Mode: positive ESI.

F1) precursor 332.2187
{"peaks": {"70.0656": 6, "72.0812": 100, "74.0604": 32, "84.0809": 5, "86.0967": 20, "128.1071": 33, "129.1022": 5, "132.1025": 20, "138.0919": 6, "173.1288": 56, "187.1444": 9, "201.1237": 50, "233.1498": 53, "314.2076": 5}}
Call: Assigned ions: 233.1498 C10H21N2O4+, 201.1237 C9H17N2O3+, 173.1288 C8H17N2O2+, 72.0812 C4H10N+. Ion C15H30N3O5+, likely [M+H]+ of C15H29N3O5; structure open. Class: Polypeptides. Estimated probability 0.99. It comes off at 145 s.
Ranked candidates for C15H29N3O5 [M+H]+: Val-Thr-Leu, CC(C)CC(NC(=O)C(NC(=O)C(N)C(C)C)C(C)O)C(=O)O, p=16% | Val-Thr-Ile, CCC(C)C(NC(=O)C(NC(=O)C(N)C(C)C)C(C)O)C(=O)O, p=6% | none of these, p=78%

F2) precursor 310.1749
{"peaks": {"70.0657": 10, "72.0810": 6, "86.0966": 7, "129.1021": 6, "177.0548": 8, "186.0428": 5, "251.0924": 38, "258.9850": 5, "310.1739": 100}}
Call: Ion formula probably C13H25N3NaO4+. This ion alone may not settle the call. It comes off at 147 s.

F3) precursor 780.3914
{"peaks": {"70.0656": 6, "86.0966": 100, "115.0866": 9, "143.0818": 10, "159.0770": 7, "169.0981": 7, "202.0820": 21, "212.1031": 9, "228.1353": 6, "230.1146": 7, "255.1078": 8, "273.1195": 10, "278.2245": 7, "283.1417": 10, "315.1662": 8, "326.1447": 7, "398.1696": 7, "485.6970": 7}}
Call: Fragment formulas: 212.1031 C9H14N3O3+, 202.0820 C7H12N3O4+, 143.0818 C6H11N2O2+, 86.0966 C5H12N+. Ion formula probably C34H54N9O12+. Estimated probability 0.58. It comes off at 151 s.

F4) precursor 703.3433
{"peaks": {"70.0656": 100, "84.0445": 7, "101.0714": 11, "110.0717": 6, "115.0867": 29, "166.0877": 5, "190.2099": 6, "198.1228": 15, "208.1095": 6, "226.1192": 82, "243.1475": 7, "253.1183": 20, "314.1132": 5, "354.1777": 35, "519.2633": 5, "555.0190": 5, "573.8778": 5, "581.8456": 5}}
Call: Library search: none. Formula candidates: C40H46F3N4O4+ (score 0.83, explains 84%). The first would be C40H45F3N4O4 as [M+H]+. Under C40H46F3N4O4+: main product ions: 115.0867 C5H11N2O+, 70.0656 C4H8N+. It comes off at 152 s.

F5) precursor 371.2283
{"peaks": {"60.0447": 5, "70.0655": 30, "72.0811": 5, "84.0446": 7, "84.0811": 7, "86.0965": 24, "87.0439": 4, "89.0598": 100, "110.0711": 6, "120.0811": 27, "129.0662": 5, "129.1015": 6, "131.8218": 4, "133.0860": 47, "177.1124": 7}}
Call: Ion formula probably C17H31N4O5+. Possibly formed in the source. Estimated probability 0.79. It comes off at 153 s.

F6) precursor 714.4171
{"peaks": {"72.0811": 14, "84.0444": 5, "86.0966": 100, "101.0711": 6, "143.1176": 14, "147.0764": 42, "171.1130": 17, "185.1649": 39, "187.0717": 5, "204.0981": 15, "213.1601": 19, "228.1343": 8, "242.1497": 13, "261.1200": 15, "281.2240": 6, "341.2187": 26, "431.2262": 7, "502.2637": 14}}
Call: Peaks explained: 213.1601 C11H21N2O2+, 185.1649 C10H21N2O+, 147.0764 C5H11N2O3+, 86.0966 C5H12N+. Ion formula probably C31H56N9O10+. Estimated probability 0.69. It comes off at 153 s.

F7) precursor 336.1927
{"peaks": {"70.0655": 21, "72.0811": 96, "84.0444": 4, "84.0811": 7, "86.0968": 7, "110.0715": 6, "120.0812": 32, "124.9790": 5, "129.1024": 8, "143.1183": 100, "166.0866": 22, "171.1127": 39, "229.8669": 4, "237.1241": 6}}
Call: Tentatively Ala-Val-Phe, CC(N)C(=O)NC(C(=O)NC(Cc1ccccc1)C(=O)O)C(C)C or a related isomer (C17H25N3O4, [M+H]+). Estimated probability 0.53. It comes off at 154 s.
Ranked candidates for C17H25N3O4 [M+H]+: Ala-Val-Phe, CC(N)C(=O)NC(C(=O)NC(Cc1ccccc1)C(=O)O)C(C)C, p=25% | Val-Ala-Phe, CC(NC(=O)C(N)C(C)C)C(=O)NC(Cc1ccccc1)C(=O)O, p=7% | none of these, p=68%

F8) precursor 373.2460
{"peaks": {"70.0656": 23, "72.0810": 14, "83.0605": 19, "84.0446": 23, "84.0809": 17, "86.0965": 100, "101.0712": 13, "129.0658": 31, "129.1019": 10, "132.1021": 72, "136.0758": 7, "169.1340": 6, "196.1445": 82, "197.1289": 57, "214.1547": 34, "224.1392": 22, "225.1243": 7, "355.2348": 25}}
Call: Fragments: 197.1289 C10H17N2O2+, 196.1445 C10H18N3O+, 132.1021 C6H14NO2+, 86.0965 C5H12N+. Tentatively Gln-Leu-Ile, CCC(C)C(NC(=O)C(CC(C)C)NC(=O)C(N)CCC(N)=O)C(=O)O or a related isomer (C17H32N4O5, [M+H]+). Estimated probability 0.52. It comes off at 154 s.
Ranked candidates for C17H32N4O5 [M+H]+: Gln-Ile-Leu, CCC(C)C(NC(=O)C(N)CCC(N)=O)C(=O)NC(CC(C)C)C(=O)O, p=8% | Gln-Leu-Ile, CCC(C)C(NC(=O)C(CC(C)C)NC(=O)C(N)CCC(N)=O)C(=O)O, p=5% | Gln-Leu-Leu, CC(C)CC(NC(=O)C(CC(C)C)NC(=O)C(N)CCC(N)=O)C(=O)O, p=5% | none of these, p=82%

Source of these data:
Organism or sample type: Mus musculus
Acquired on: Q Exactive
Method: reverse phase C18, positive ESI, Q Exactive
Extract: methanol-water (1:1)
Material: stomach
Data set: ABX 3D Mouse Plates 1-16
Tags: 3DMouse
